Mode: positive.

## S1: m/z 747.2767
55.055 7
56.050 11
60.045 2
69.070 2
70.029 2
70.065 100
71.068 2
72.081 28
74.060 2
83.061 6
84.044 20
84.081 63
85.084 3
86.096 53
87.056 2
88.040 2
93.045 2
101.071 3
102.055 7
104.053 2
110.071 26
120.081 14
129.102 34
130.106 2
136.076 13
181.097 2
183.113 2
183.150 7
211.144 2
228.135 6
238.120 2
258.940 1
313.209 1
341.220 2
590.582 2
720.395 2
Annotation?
Formula candidates: C27H47N4O20+, score 0.31; C39H43N2O13+, score 0.11. Fragments with one fitting formula: 136.076 C8H10NO+, 129.102 C6H13N2O+, 120.081 C8H10N+, 110.071 C5H8N3+, 102.055 C4H8NO2+, 86.096 C5H12N+, 84.081 C5H10N+, 84.044 C4H6NO+, 83.061 C4H7N2+, 72.081 C4H10N+, 70.065 C4H8N+, 56.050 C3H6N+, 55.055 C4H7+. Commonly read as 110.071 (histidine immonium), 86.096 (leucine or isoleucine immonium), 84.081 (lysine or pipecolate immonium), though other structures fit. RT 6.1 min.

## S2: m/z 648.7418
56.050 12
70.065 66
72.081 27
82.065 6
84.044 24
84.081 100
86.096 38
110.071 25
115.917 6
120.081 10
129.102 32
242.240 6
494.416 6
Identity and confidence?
Fragments with one fitting formula: 129.102 C6H13N2O+, 120.081 C8H10N+, 110.071 C5H8N3+, 86.096 C5H12N+, 84.081 C5H10N+, 84.044 C4H6NO+, 82.065 C5H8N+, 72.081 C4H10N+, 70.065 C4H8N+, 56.050 C3H6N+. Commonly read as 110.071 (histidine immonium), 86.096 (leucine or isoleucine immonium), 84.081 (lysine or pipecolate immonium), though other structures fit. RT 6.2 min.

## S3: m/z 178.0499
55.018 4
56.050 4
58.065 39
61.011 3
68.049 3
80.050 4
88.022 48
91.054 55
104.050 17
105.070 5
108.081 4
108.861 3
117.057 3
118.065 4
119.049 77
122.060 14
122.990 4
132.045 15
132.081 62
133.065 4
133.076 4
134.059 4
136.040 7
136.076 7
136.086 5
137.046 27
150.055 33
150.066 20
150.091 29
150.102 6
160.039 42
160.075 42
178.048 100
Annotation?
Composition C9H8NO3+; not identified further. RT 5.8 min.

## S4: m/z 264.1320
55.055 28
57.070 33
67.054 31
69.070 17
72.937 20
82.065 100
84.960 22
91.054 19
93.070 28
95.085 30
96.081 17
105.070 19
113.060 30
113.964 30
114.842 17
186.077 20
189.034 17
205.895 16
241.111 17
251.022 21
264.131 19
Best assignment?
Fragments with one fitting formula: 113.060 C6H9O2+, 105.070 C8H9+, 96.081 C6H10N+, 95.085 C7H11+, 93.070 C7H9+, 91.054 C7H7+, 82.065 C5H8N+, 69.070 C5H9+, 67.054 C5H7+, 57.070 C4H9+, 55.055 C4H7+. Commonly read as 91.054 (benzyl or tropylium), though other structures fit. RT 5.9 min.

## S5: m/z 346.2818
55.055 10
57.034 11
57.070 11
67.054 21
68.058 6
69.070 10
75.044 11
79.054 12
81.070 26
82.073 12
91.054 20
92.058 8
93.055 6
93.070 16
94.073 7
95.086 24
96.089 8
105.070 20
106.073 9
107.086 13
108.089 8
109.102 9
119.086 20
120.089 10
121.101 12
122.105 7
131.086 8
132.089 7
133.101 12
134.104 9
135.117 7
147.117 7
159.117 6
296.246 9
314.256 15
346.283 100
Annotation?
Tentatively the lipid FA 22:4;O methyl ester (C23H38O3, [M+H-H2O]+). The selected precursor is its M+1 isotope peak. RT 3.5 min.

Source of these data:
Organism: Mus musculus
Instrument: Q Exactive
Study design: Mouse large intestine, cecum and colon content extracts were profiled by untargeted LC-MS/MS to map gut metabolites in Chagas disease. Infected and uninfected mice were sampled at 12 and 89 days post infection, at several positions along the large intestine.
Sample metadata: method: reverse phase C8, positive ESI, Q Exactive Plus, ddMS2; material: large intestine tissue; treatment: Trypanosoma cruzi infection; setting: 5 cm from anus; health: Chagas disease; time: 89 days post infection
Data set: Mice GIMap Large-Intestine Positive
MassIVE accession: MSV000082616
